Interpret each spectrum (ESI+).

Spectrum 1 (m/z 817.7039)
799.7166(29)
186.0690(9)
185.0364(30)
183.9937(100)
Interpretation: Ion formula probably C47H96N2O6P+. The selected precursor is its M+2 isotope peak. tR 24.3 min.

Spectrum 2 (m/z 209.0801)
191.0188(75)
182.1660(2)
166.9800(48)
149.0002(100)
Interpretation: Ion formula probably C11H13O4+. A better scan would help confirm this. Much of the strong signal is not assigned to this ion. tR 23.6 min.

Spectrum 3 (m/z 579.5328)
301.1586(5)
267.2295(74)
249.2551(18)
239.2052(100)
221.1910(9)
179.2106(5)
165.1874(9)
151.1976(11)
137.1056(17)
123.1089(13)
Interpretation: The ion is C37H71O4+. A better scan would help confirm this. tR 24.1 min.

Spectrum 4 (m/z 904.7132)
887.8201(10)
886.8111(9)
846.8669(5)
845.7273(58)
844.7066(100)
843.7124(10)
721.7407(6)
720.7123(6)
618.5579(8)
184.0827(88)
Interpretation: Ion formula probably C54H99NO7P+. A better scan would help confirm this. tR 24.0 min.

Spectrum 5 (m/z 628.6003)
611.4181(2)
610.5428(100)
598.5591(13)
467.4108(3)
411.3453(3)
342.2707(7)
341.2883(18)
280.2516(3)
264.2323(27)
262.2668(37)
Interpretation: The ion is C42H78NO2+. A better scan would help confirm this. Much of the strong signal is not assigned to this ion. tR 23.6 min.

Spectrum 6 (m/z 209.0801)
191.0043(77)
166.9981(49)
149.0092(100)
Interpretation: Ion formula probably C11H13O4+. Much of the strong signal is not assigned to this ion. tR 24.3 min.

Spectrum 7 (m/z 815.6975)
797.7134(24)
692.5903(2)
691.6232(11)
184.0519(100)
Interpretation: Tentatively the lipid SM 42:1;O2 (C47H95N2O6P, [M+H]+). tR 23.9 min.

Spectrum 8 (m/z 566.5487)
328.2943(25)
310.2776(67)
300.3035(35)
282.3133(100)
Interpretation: Ion formula probably C36H72NO3+. A better scan would help confirm this. tR 23.4 min.

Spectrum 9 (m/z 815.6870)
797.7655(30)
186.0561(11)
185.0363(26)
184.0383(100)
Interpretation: Tentatively the lipid SM 42:2;O2 (C47H93N2O6P, [M+H]+). The selected precursor is its M+2 isotope peak. tR 23.3 min.

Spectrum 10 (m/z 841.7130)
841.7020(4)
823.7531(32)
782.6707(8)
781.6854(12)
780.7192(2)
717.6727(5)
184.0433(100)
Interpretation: Probably SM 44:2;O2, C49H97N2O6P, as [M+H]+. A better scan would help confirm this. tR 24.1 min.

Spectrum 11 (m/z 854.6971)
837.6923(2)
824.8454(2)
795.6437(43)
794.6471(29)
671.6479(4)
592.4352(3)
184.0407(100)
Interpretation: Ion formula probably C50H97NO7P+. A better scan would help confirm this. tR 24.1 min.

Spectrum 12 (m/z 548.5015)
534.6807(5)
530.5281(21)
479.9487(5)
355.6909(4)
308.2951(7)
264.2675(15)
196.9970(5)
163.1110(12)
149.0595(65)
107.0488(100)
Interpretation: [M+NH4]+ of C35H62O3; probably Irganox 1076, CCCCCCCCCCCCCCCCCCOC(=O)CCc1cc(C(C)(C)C)c(O)c(C(C)(C)C)c1 or a near isomer. Class: Fatty Acyls. tR 23.3 min.
Structure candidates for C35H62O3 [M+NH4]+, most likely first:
Irganox 1076, CCCCCCCCCCCCCCCCCCOC(=O)CCc1cc(C(C)(C)C)c(O)c(C(C)(C)C)c1: 0.39
docosyl 3-(3-tert-butyl-4-hydroxyphenyl)propanoate, CCCCCCCCCCCCCCCCCCCCCCOC(=O)CCc1ccc(O)c(C(C)(C)C)c1: 0.13
hexacosyl 3-(4-hydroxyphenyl)propanoate, CCCCCCCCCCCCCCCCCCCCCCCCCCOC(=O)CCc1ccc(O)cc1: 0.07
CCCCCCCCCCCCCCC(CCC)OC(=O)CCc1cc(C(C)(C)C)c(O)c(C(C)(C)C)c1: 0.04
CCCCCCCCCCCC(CCCCCC)OC(=O)CCc1cc(C(C)(C)C)c(O)c(C(C)(C)C)c1: 0.04
none of these: 0.33
Peaks:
107.0488: C7H7O+
149.0595: C9H9O2+
163.1110: C11H15O+
264.2675: C18H34N+
308.2951: C20H38NO+

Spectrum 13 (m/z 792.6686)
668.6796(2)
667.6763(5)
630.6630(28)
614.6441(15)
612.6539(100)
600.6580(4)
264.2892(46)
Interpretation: Probably HexCer 42:2;O2, C48H91NO8, as [M+H-H2O]+. A better scan would help confirm this. tR 23.4 min.
Peaks:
667.6763: C47H87O+

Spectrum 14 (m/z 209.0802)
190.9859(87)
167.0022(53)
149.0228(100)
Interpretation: Ion formula probably C11H13O4+. Much of the strong signal is not assigned to this ion. tR 24.0 min.

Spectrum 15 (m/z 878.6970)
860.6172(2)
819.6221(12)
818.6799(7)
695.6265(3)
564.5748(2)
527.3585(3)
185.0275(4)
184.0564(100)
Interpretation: Ion formula probably C52H97NO7P+. A better scan would help confirm this. tR 23.6 min.

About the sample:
Sample origin: Homo sapiens
Instrument: LTQ Velos ETD
Clinical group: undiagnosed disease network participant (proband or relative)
Material: blood plasma
Method: LC-MS/MS lipidomics positive mode
Dataset: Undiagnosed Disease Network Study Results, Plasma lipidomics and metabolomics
